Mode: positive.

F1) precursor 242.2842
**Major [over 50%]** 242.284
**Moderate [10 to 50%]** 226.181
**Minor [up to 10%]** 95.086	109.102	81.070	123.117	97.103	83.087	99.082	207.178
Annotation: Best ion formula, uncertain: C16H36N+. It comes off at 5.0 min.

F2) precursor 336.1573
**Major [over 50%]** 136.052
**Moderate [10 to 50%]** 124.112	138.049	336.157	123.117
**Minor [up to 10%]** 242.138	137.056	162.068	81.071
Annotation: Best ion formula, uncertain: C15H27ClNO5+. It comes off at 4.7 min.
Annotated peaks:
  m/z 124.112 C8H14N+
  m/z 136.052 C5H11ClNO+
  m/z 242.138 C12H20NO4+ loss of C3H7ClO
  m/z 336.157 C15H27ClNO5+ (precursor)
Structure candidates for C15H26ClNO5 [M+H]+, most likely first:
  CC1(C)CC(OC(=O)CCC(=O)O)CC(C)(C)N1OCCCl (in silico) 0.15
  other 0.85

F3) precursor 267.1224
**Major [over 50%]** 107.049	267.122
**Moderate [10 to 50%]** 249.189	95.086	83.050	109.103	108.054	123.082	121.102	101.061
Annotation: Best ion formula, uncertain: C14H19O5+. This scan alone may not settle the call. It comes off at 4.7 min.
Annotated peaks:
  m/z 83.050 C5H7O+
  m/z 95.086 C7H11+
  m/z 101.061 C5H9O2+
  m/z 107.049 C7H7O+
  m/z 121.102 C9H13+
  m/z 267.122 C14H19O5+ (precursor)

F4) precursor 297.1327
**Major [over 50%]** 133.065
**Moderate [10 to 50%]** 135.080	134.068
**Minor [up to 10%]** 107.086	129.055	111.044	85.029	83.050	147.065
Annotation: Best ion formula, uncertain: C15H21O6+. It comes off at 4.9 min.
Annotated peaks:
  m/z 83.050 C5H7O+
  m/z 85.029 C4H5O2+
  m/z 107.086 C8H11+
  m/z 111.044 C6H7O2+
  m/z 129.055 C6H9O3+
  m/z 133.065 C9H9O+
  m/z 135.080 C9H11O+
  m/z 147.065 C6H11O4+

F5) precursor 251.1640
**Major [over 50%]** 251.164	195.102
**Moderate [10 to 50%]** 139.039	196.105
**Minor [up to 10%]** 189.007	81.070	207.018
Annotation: Tentatively 3,5-Di-Tert-Butyl-4-Hydroxybenzoic Acid, CC(C)(C)c1cc(C(=O)O)cc(C(C)(C)C)c1O (C15H22O3, [M+H]+). It comes off at 4.9 min.
Annotated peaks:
  m/z 139.039 C7H7O3+
  m/z 195.102 C11H15O3+ loss of C4H8
  m/z 251.164 C15H23O3+ (precursor)
Structure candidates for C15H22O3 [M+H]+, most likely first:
  3,5-Di-Tert-Butyl-4-Hydroxybenzoic Acid, CC(C)(C)c1cc(C(=O)O)cc(C(C)(C)C)c1O 0.65
  other 0.35

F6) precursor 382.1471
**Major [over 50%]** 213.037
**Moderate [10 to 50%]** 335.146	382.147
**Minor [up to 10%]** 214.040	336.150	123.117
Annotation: Best ion formula, uncertain: C16H25NNaO8+. It comes off at 5.0 min.
Annotated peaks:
  m/z 213.037 C7H10NaO6+
  m/z 382.147 C16H25NNaO8+ (precursor)

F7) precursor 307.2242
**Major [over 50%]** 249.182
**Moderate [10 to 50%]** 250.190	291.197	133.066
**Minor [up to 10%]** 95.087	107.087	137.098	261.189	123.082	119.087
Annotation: Fragments with one fitting formula: 107.087 C8H11+. It comes off at 4.8 min.

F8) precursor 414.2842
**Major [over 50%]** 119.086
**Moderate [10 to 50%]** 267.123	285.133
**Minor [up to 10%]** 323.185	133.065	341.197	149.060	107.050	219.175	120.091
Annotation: Tentatively CC(C)(C)c1cc(CCC(=O)OCC(CO)(CO)CO)cc(C(C)(C)C)c1O (C22H36O6, [M+NH4]+). It comes off at 4.7 min.
Annotated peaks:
  m/z 107.050 C7H7O+
  m/z 119.086 C9H11+
  m/z 133.065 C9H9O+
  m/z 149.060 C9H9O2+
  m/z 219.175 C15H23O+
  m/z 285.133 C14H21O6+
  m/z 341.197 C18H29O6+ loss of C4H11N
Structure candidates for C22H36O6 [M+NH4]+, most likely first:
  CC(C)(C)c1cc(CCC(=O)OCC(CO)(CO)CO)cc(C(C)(C)C)c1O 0.64
  other 0.36

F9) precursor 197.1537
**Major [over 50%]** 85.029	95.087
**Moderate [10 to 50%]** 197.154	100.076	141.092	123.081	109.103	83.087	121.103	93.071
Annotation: Composition C12H21O2+; not identified further. It comes off at 4.8 min.

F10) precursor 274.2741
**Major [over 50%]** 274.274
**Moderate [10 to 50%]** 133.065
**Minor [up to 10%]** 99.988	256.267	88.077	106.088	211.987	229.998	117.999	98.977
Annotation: Composition C16H36NO2+; not identified further. It comes off at 4.8 min.

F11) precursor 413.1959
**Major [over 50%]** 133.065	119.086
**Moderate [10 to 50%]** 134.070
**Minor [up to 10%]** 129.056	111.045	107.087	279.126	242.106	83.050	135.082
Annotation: C24H29O6+; most likely C24H28O6 as [M+H]+. No structure assigned. This scan alone may not settle the call. It comes off at 4.8 min.
Annotated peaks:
  m/z 107.087 C8H11+
  m/z 111.045 C6H7O2+
  m/z 119.086 C9H11+
  m/z 129.056 C6H9O3+
  m/z 133.065 C9H9O+

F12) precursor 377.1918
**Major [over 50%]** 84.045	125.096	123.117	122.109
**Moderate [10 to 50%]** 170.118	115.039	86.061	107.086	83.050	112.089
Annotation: Formula candidates: C16H29N2O8+, score 0.35. Fragments with one fitting formula: 115.039 C5H7O3+, 107.086 C8H11+, 86.061 C4H8NO+, 84.045 C4H6NO+, 83.050 C5H7O+. Often a marker: 84.045 (glutamate or glutamine fragment); isomers are possible. It comes off at 5.0 min.

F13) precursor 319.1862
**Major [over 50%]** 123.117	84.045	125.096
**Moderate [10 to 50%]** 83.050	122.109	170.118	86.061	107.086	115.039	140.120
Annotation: C14H27N2O6+; most likely C14H23NO6 as [M+NH4]+. No structure assigned. Another ion of the same compound would help confirm this. It comes off at 4.9 min.
Annotated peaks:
  m/z 83.050 C5H7O+
  m/z 84.045 C4H6NO+
  m/z 86.061 C4H8NO+
  m/z 107.086 C8H11+
  m/z 115.039 C5H7O3+
  m/z 125.096 C8H13O+
  m/z 170.118 C9H16NO2+

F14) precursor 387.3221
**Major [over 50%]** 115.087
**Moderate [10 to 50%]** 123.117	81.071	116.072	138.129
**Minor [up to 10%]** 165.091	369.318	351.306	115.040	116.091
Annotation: C21H43N2O4+; most likely C21H42N2O4 as [M+H]+. No structure assigned. Likely class: Carboxylic acids and derivatives. This scan alone may not settle the call. It comes off at 4.8 min.
Annotated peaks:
  m/z 81.071 C6H9+
  m/z 115.087 C5H11N2O+
  m/z 165.091 C10H13O2+

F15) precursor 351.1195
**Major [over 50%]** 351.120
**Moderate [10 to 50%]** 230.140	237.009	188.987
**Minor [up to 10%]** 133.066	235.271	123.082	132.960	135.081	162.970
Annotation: Best ion formula, uncertain: C16H24KO6+. Another ion of the same compound would help confirm this. It comes off at 4.6 min.

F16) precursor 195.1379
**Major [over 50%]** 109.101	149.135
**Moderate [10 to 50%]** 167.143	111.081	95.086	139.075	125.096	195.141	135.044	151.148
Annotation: C12H19O2+; most likely C12H18O2 as [M+H]+. No structure assigned. It comes off at 4.7 min.
Annotated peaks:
  m/z 95.086 C7H11+
  m/z 109.101 C8H13+ loss of C4H6O2
  m/z 111.081 C7H11O+ loss of C5H8O
  m/z 125.096 C8H13O+ loss of C4H6O
  m/z 139.075 C8H11O2+ loss of C4H8
  m/z 151.148 C11H19+ loss of CO2
  m/z 167.143 C11H19O+ loss of CO

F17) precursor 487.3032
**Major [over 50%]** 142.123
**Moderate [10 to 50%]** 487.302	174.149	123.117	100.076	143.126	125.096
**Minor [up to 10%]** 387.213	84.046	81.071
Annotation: Fragments with one fitting formula: 100.076 C5H10NO+. It comes off at 5.0 min.

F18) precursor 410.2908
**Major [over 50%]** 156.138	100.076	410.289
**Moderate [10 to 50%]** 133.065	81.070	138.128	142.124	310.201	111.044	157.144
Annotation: A weak lead: FA 18:2 amide of glutamic acid, C23H39NO5, [M+H]+. This scan alone may not settle the call. It comes off at 5.0 min.
Annotated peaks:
  m/z 81.070 C6H9+
  m/z 100.076 C5H10NO+
  m/z 111.044 C6H7O2+
  m/z 133.065 C9H9O+
  m/z 138.128 C9H16N+
  m/z 156.138 C9H18NO+
  m/z 310.201 C17H28NO4+
  m/z 410.289 C23H40NO5+ (precursor)

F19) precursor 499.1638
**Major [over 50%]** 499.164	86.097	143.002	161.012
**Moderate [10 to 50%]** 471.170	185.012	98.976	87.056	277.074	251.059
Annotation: Precursor loses CO to 471.170. Fragments with one fitting formula: 87.056 C3H7N2O+, 86.097 C5H12N+. Often a marker: 86.097 (leucine or isoleucine immonium); isomers are possible. It comes off at 4.9 min.

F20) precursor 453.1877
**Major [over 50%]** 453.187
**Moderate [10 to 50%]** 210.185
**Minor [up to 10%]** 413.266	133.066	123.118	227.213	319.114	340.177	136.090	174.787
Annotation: Best ion formula, uncertain: C24H30NaO7+. Another ion of the same compound would help confirm this. It comes off at 4.7 min.

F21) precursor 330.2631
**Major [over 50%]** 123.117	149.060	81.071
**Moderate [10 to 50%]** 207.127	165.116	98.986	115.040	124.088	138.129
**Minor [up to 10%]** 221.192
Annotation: Best ion formula, uncertain: C18H36NO4+. This scan alone may not settle the call. It comes off at 4.6 min.
Annotated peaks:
  m/z 81.071 C6H9+
  m/z 115.040 C5H7O3+
  m/z 149.060 C9H9O2+
  m/z 165.116 C10H15NO+•

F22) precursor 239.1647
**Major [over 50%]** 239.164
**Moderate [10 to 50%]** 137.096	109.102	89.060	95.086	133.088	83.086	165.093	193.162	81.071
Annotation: Best ion formula, uncertain: C14H23O3+. It comes off at 5.0 min.
Annotated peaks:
  m/z 83.086 C6H11+
  m/z 95.086 C7H11+
  m/z 109.102 C8H13+
  m/z 137.096 C9H13O+
  m/z 239.164 C14H23O3+ (precursor)

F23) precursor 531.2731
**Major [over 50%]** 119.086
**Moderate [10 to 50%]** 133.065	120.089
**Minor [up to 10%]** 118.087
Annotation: Formula candidates: C25H43N2O8S+, score 0.09. Fragments with one fitting formula: 119.086 C9H11+, 118.087 C5H12NO2+. It comes off at 4.9 min.

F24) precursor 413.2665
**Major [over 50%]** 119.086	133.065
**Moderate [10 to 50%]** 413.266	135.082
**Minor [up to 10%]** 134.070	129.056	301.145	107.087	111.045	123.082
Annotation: C24H38NaO4+; most likely C24H38O4 as [M+Na]+. No structure assigned. This scan alone may not settle the call. It comes off at 4.8 min.
Annotated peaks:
  m/z 107.087 C8H11+
  m/z 119.086 C9H11+
  m/z 129.056 C6H9O3+
  m/z 133.065 C9H9O+
  m/z 413.266 C24H38NaO4+ (precursor)
Structure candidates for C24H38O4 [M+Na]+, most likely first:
  Bis(2-ethylhexyl) terephthalate, CCCCC(CC)COC(=O)c1ccc(C(=O)OCC(CC)CCCC)cc1 0.30
  dioctyl benzene-1,4-dicarboxylate, CCCCCCCCOC(=O)c1ccc(C(=O)OCCCCCCCC)cc1 0.13
  bis(2-ethylhexyl) benzene-1,3-dicarboxylate, CCCCC(CC)COC(=O)c1cccc(C(=O)OCC(CC)CCCC)c1 0.04
  other 0.53

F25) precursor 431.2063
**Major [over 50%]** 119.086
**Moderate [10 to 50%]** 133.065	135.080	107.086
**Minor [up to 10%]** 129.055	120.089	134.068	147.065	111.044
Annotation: Best ion formula, uncertain: C24H31O7+. It comes off at 4.9 min.
Annotated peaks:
  m/z 107.086 C8H11+
  m/z 119.086 C9H11+
  m/z 129.055 C6H9O3+
  m/z 133.065 C9H9O+
  m/z 135.080 C9H11O+

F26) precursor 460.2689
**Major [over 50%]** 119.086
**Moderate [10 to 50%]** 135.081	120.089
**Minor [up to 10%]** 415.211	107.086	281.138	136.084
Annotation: Best ion formula, uncertain: C26H38NO6+. This scan alone may not settle the call. It comes off at 4.9 min.
Annotated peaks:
  m/z 107.086 C8H11+
  m/z 119.086 C9H11+
  m/z 135.081 C9H11O+
  m/z 415.211 C24H31O6+ loss of C2H7N

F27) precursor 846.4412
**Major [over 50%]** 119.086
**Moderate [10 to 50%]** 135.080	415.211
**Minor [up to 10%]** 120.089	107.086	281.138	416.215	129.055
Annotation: Best ion formula, uncertain: C48H64NO12+. Another ion of the same compound would help confirm this. It comes off at 4.9 min.
Annotated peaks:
  m/z 107.086 C8H11+
  m/z 119.086 C9H11+
  m/z 135.080 C9H11O+
  m/z 281.138 C15H21O5+
  m/z 415.211 C24H31O6+

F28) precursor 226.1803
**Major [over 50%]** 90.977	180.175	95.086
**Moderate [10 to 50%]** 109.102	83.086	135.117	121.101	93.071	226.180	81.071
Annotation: Best ion formula, uncertain: C13H24NO2+. It comes off at 4.8 min.
Annotated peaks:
  m/z 81.071 C6H9+
  m/z 83.086 C6H11+
  m/z 95.086 C7H11+
  m/z 109.102 C8H13+
  m/z 121.101 C9H13+
  m/z 135.117 C10H15+ loss of C3H9NO2
  m/z 180.175 C12H22N+ loss of CH2O2
  m/z 226.180 C13H24NO2+ (precursor)

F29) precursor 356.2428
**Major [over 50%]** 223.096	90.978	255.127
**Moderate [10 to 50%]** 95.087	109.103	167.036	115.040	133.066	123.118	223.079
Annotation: Best ion formula, uncertain: C19H34NO5+. Much of the strong signal is not assigned to this ion. It comes off at 5.0 min.

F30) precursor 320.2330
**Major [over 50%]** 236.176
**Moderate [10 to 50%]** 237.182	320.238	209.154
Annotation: Formula candidates: C18H30N3O2+, score 0.62. The first would be C18H29N3O2 as [M+H]+. If C18H30N3O2+: main product ions: 236.176 C13H22N3O+, 209.154 C13H21O2+. It comes off at 4.8 min.

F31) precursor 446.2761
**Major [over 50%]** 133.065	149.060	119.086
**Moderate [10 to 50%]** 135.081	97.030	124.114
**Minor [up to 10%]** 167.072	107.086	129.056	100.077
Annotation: Best ion formula, uncertain: C19H44NO8S+. This scan alone may not settle the call. It comes off at 4.9 min.
Annotated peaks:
  m/z 107.086 C8H11+
  m/z 119.086 C9H11+
  m/z 129.056 C6H9O3+
  m/z 133.065 C9H9O+
  m/z 135.081 C9H11O+
  m/z 149.060 C9H9O2+
Structure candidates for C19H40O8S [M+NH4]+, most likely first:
  CCCCCCCCCCCOCCOCCOCCOCCOS(=O)(=O)O 0.37
  other 0.63

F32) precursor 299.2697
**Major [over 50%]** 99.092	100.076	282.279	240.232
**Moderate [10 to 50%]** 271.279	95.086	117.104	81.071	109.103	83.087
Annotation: C17H35N2O2+; most likely C17H34N2O2 as [M+H]+. No structure assigned. This scan alone may not settle the call. It comes off at 5.0 min.
Annotated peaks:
  m/z 95.086 C7H11+
  m/z 99.092 C5H11N2+
  m/z 100.076 C5H10NO+
  m/z 240.232 C15H30NO+ loss of C2H5NO

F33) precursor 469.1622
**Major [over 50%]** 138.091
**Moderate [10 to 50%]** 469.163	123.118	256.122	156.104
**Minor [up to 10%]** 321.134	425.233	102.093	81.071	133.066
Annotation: Best ion formula, uncertain: C24H30KO7+. Another ion of the same compound would help confirm this. Much of the strong signal is not assigned to this ion. It comes off at 4.8 min.

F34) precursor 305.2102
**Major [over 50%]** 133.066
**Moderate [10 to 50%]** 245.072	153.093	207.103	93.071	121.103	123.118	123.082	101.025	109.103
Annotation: Composition C19H29O3+; not identified further. This scan alone may not settle the call. It comes off at 4.6 min.

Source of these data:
Listed for the study as a whole: Homo sapiens, environmental samples
Instrument: Orbitrap (Q-Exactive)
Preparation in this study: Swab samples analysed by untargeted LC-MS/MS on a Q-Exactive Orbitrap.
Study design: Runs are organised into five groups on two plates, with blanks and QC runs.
This injection: material: swab
